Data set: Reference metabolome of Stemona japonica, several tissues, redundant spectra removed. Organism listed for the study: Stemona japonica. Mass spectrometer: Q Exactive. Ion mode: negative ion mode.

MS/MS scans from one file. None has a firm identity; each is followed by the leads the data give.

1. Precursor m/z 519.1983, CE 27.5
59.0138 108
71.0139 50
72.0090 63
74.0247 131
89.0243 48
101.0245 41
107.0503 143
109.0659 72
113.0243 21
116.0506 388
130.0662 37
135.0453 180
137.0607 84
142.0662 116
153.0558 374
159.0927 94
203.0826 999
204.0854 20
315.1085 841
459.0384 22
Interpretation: Candidate ion formulas, none certain: C25H31N2O10- 0.69. Top candidate: [M-H]- of C25H32N2O10. Assuming C25H31N2O10-: fragment formulas: 315.1085 C14H19O8-, 203.0826 C11H11N2O2-, 159.0927 C10H11N2-, 153.0558 C8H9O3-, 142.0662 C10H8N-, 137.0607 C8H9O2-, 135.0453 C8H7O2-, 116.0506 C8H6N-, 109.0659 C7H9O-, 107.0503 C7H7O-, 101.0245 C4H5O3-, 89.0243 C3H5O3-, 74.0247 C2H4NO2-, 72.0090 C2H2NO2-, 71.0139 C3H3O2-, 59.0138 C2H3O2-.

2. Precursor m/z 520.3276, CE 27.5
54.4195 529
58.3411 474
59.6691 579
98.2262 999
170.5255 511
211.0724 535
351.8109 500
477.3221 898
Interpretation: Tentative composition C29H46NO7-. Some main peaks are unassigned, so the spectrum may be mixed.

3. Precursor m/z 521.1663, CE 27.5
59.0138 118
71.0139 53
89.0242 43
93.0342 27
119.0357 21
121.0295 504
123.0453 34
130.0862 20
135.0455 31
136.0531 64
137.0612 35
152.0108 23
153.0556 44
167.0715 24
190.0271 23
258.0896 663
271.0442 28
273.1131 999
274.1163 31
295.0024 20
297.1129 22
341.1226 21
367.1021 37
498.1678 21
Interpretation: Likely formula C25H30O12 ([M-H]-, ion C25H29O12-). Likely class: Stilbenes.
Annotated peaks: m/z 59.0138 C2H3O2- | m/z 71.0139 C3H3O2- | m/z 89.0242 C3H5O3- | m/z 121.0295 C7H5O2- | m/z 153.0556 C8H9O3- | m/z 258.0896 C15H14O4-• | m/z 273.1131 C16H17O4-
